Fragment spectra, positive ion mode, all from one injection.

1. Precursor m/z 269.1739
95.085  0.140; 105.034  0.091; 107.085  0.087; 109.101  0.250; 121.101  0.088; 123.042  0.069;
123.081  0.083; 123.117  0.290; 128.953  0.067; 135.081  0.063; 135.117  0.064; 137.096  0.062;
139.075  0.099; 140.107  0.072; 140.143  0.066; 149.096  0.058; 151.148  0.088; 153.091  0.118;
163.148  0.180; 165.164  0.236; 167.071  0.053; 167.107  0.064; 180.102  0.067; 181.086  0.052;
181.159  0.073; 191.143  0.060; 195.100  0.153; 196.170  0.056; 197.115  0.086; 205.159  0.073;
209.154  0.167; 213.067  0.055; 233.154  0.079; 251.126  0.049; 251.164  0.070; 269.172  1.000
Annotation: Neutral losses: 2 H2O to 233.154, C2H4O2 to 209.154, CH2O2 + H2O to 205.159, C6H10O4 to 123.117. Fragments with one fitting formula: 165.164 C12H21+, 163.148 C12H19+, 151.148 C11H19+, 149.096 C10H13O+, 140.143 C9H18N+, 137.096 C9H13O+, 135.117 C10H15+, 135.081 C9H11O+, 123.117 C9H15+, 123.081 C8H11O+, 121.101 C9H13+, 109.101 C8H13+, 107.085 C8H11+, 95.085 C7H11+. tR 5.0 min.

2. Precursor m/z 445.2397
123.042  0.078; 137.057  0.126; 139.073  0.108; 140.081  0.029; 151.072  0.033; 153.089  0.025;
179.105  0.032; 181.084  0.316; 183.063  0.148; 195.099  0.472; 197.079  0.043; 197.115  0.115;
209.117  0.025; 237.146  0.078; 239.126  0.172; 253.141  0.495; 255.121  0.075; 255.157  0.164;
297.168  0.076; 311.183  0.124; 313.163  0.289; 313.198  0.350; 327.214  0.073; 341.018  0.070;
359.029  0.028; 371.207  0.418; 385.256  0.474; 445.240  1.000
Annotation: Ion formula probably C20H38NaO9+. tR 5.1 min.
Peak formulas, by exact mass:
123.042 C5H8NaO2+
137.057 C6H10NaO2+
139.073 C6H12NaO2+
151.072 C7H12NaO2+
153.089 C7H14NaO2+
179.105 C9H16NaO2+
181.084 C8H14NaO3+
183.063 C7H12NaO4+
195.099 C9H16NaO3+
197.079 C8H14NaO4+
197.115 C9H18NaO3+
209.117 C12H17O3+
237.146 C12H22NaO3+
239.126 C11H20NaO4+
253.141 C12H22NaO4+
255.121 C11H20NaO5+
255.157 C12H24NaO4+
297.168 C14H26NaO5+
311.183 C15H28NaO5+
313.163 C14H26NaO6+
313.198 C15H30NaO5+
327.214 C16H32NaO5+
371.207 C19H31O7+ (loss of CH7NaO2)
445.240 C20H38NaO9+ (precursor)

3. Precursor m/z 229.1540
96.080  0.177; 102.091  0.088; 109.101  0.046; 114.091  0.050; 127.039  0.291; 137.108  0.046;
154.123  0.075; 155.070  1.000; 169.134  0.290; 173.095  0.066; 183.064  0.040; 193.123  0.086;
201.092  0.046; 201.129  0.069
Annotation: The ion is C11H21N2O3+. This scan alone may not settle the call. tR 5.2 min.
Peak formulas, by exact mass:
96.080 C6H10N+
102.091 C5H12NO+
109.101 C8H13+
114.091 C6H12NO+
127.039 C6H7O3+
137.108 C8H13N2+ (loss of C3H8O3)
154.123 C9H16NO+ (loss of C2H5NO2)
155.070 C8H11O3+ (loss of C3H10N2)
169.134 C9H17N2O+ (loss of C2H4O2)

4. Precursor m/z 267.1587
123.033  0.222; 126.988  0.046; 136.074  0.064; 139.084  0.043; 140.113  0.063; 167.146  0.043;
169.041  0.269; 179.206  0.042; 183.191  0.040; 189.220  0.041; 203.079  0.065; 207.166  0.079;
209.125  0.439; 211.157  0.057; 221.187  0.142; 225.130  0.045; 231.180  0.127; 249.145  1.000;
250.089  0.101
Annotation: The ion is C15H23O4+. This scan alone may not settle the call. Much of the strong signal is not assigned to this ion. tR 5.4 min.

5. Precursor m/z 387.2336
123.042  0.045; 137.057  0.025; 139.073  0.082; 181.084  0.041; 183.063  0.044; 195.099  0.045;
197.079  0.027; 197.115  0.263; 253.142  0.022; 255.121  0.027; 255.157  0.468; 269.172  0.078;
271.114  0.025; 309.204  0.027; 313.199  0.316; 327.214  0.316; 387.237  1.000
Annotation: Likely formula C18H36O7 ([M+Na]+, ion C18H36NaO7+). tR 5.4 min.
Peak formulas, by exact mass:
123.042 C5H8NaO2+
137.057 C6H10NaO2+
139.073 C6H12NaO2+
181.084 C8H14NaO3+
183.063 C7H12NaO4+
195.099 C9H16NaO3+
197.079 C8H14NaO4+
197.115 C9H18NaO3+
253.142 C12H22NaO4+
255.121 C11H20NaO5+
255.157 C12H24NaO4+
269.172 C13H26NaO4+
309.204 C16H30NaO4+ (loss of C2H6O3)
313.199 C15H30NaO5+ (loss of C3H6O2)
327.214 C16H32NaO5+ (loss of C2H4O2)
387.237 C18H36NaO7+ (precursor)

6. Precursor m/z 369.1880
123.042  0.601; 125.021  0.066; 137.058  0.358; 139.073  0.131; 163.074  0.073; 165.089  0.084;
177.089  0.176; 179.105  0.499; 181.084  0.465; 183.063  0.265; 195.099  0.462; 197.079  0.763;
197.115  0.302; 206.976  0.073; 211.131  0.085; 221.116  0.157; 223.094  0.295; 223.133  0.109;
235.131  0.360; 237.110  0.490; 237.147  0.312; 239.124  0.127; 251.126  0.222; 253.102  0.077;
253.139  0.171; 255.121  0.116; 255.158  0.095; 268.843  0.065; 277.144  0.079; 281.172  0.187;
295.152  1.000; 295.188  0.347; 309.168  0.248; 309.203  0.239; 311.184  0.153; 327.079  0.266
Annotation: Likely formula C17H30O7 ([M+Na]+, ion C17H30NaO7+). tR 5.5 min.
Peak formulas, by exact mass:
123.042 C5H8NaO2+
125.021 C4H6NaO3+
137.058 C6H10NaO2+
139.073 C6H12NaO2+
163.074 C8H12NaO2+
165.089 C8H14NaO2+
177.089 C9H14NaO2+
179.105 C9H16NaO2+
181.084 C8H14NaO3+
183.063 C7H12NaO4+
195.099 C9H16NaO3+
197.079 C8H14NaO4+
197.115 C9H18NaO3+
211.131 C10H20NaO3+
221.116 C11H18NaO3+
223.094 C10H16NaO4+
223.133 C13H19O3+
235.131 C12H20NaO3+
237.110 C11H18NaO4+
237.147 C12H22NaO3+
251.126 C12H20NaO4+
255.121 C11H20NaO5+
255.158 C12H24NaO4+
277.144 C16H21O4+ (loss of CH9NaO3)
281.172 C14H26NaO4+ (loss of C3H4O3)
295.152 C14H24NaO5+ (loss of C3H6O2)
295.188 C15H28NaO4+ (loss of C2H2O3)
309.168 C15H26NaO5+ (loss of C2H4O2)
311.184 C15H28NaO5+ (loss of C2H2O2)

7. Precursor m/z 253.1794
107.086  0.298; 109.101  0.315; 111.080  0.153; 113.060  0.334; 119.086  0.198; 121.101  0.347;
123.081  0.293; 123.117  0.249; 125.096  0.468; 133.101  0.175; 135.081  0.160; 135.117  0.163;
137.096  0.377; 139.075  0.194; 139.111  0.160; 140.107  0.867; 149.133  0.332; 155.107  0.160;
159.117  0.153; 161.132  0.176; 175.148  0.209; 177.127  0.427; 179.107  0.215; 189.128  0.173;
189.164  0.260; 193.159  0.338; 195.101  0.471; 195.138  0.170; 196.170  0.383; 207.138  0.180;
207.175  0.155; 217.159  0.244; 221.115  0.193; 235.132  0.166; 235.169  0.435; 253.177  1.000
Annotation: Likely formula C15H24O3 ([M+H]+, ion C15H25O3+). tR 5.7 min.
Peak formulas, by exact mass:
107.086 C8H11+
109.101 C8H13+
111.080 C7H11O+
113.060 C6H9O2+
119.086 C9H11+
121.101 C9H13+
123.081 C8H11O+
123.117 C9H15+
125.096 C8H13O+
133.101 C10H13+
135.081 C9H11O+
135.117 C10H15+
137.096 C9H13O+
139.075 C8H11O2+
139.111 C9H15O+
149.133 C11H17+
155.107 C9H15O2+ (loss of C6H10O)
159.117 C12H15+ (loss of C3H10O3)
161.132 C12H17+ (loss of C3H8O3)
175.148 C13H19+ (loss of C2H6O3)
177.127 C12H17O+ (loss of C3H8O2)
179.107 C11H15O2+ (loss of C4H10O)
189.128 C13H17O+ (loss of C2H8O2)
189.164 C14H21+ (loss of CH2O2 + H2O)
193.159 C13H21O+ (loss of C2H4O2)
195.138 C12H19O2+ (loss of C3H6O)
207.138 C13H19O2+ (loss of C2H6O)
207.175 C14H23O+ (loss of CH2O2)
217.159 C15H21O+ (loss of 2 H2O)
235.169 C15H23O2+ (loss of H2O)

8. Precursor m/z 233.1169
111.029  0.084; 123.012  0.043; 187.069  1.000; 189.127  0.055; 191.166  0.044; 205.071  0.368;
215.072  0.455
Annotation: The ion is C14H17O3+. This scan alone may not settle the call. Much of the strong signal is not assigned to this ion. tR 5.9 min.

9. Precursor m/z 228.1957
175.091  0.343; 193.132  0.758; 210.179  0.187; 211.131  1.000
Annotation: Ion formula probably C13H26NO2+. This scan alone may not settle the call. Much of the strong signal is not assigned to this ion. tR 5.9 min.

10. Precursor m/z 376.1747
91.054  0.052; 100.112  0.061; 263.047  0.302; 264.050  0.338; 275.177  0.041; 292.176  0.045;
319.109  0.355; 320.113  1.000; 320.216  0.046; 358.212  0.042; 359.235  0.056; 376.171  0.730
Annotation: Ion formula probably C20H26NO6+. This scan alone may not settle the call. tR 6.0 min.
Peak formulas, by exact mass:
91.054 C7H7+
100.112 C6H14N+
264.050 C12H10NO6+
320.113 C16H18NO6+ (loss of C4H8)

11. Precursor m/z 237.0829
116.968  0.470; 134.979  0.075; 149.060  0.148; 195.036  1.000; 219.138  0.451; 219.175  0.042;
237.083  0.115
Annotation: Likely calcium adduct ion: CaC8H21O3S+. tR 6.0 min.

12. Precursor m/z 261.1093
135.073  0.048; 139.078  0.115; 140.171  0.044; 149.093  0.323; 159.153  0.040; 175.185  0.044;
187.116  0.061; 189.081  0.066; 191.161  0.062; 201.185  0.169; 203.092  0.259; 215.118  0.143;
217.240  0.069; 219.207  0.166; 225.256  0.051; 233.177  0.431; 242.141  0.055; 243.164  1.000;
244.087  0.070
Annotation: Ion formula probably C13H18NaO4+. This scan alone may not settle the call. Much of the strong signal is not assigned to this ion. tR 6.2 min.

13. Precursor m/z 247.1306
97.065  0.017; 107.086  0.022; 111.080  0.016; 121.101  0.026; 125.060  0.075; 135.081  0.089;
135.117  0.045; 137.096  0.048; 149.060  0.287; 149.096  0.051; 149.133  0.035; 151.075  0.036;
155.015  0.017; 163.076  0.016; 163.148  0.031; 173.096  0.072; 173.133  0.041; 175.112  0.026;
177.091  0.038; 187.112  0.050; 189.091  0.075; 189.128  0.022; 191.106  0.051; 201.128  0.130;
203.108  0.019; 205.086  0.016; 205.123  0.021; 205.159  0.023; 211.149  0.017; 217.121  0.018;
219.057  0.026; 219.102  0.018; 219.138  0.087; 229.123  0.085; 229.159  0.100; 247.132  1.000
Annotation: Ion formula probably C15H19O3+. tR 6.3 min.
Peak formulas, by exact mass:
97.065 C6H9O+
107.086 C8H11+
111.080 C7H11O+
121.101 C9H13+
125.060 C7H9O2+
135.081 C9H11O+
135.117 C10H15+
137.096 C9H13O+
149.060 C9H9O2+ (loss of C6H10O)
149.096 C10H13O+ (loss of C5H6O2)
149.133 C11H17+ (loss of C4H2O3)
151.075 C9H11O2+ (loss of C6H8O)
163.076 C10H11O2+ (loss of C5H8O)
163.148 C12H19+ (loss of C3O3)
173.096 C12H13O+ (loss of C3H6O2)
173.133 C13H17+ (loss of C2H2O3)
175.112 C12H15O+ (loss of C3H4O2)
177.091 C11H13O2+ (loss of C4H6O)
187.112 C13H15O+ (loss of C2H4O2)
189.091 C12H13O2+ (loss of C3H6O)
189.128 C13H17O+ (loss of C2H2O2)
191.106 C12H15O2+ (loss of C3H4O)
201.128 C14H17O+ (loss of CH2O2)
205.086 C12H13O3+ (loss of C3H6)
205.123 C13H17O2+ (loss of C2H2O)
219.102 C13H15O3+ (loss of C2H4)
219.138 C14H19O2+ (loss of CO)
229.123 C15H17O2+ (loss of H2O)
247.132 C15H19O3+ (precursor)

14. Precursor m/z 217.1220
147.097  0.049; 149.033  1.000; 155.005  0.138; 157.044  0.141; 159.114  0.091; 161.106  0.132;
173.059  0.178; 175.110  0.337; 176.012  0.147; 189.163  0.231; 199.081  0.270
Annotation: The ion is C14H17O2+. This scan alone may not settle the call. Much of the strong signal is not assigned to this ion. tR 6.5 min.

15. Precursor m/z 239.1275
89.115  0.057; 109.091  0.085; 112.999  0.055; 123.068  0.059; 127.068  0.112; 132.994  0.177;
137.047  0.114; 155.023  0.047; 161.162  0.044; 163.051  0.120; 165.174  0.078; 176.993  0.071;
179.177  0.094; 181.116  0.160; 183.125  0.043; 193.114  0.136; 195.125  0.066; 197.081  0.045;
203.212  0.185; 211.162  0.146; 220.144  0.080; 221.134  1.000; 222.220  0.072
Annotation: Ion formula probably C13H19O4+. This scan alone may not settle the call. Much of the strong signal is not assigned to this ion. tR 6.6 min.

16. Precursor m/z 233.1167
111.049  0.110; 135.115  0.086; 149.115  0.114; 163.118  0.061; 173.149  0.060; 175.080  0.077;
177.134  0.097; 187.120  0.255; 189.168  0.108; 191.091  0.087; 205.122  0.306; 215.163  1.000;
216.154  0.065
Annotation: Ion formula probably C14H17O3+. Much of the strong signal is not assigned to this ion. tR 6.9 min.

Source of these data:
Organism: Homo sapiens
Instrument: LTQ Orbitrap Velos
Time: 7 hours
Method: lipidomics, positive mode
Material: Calu-3 2B4 cells
Treatment: MERS-CoV delta16 mutant infection
Project: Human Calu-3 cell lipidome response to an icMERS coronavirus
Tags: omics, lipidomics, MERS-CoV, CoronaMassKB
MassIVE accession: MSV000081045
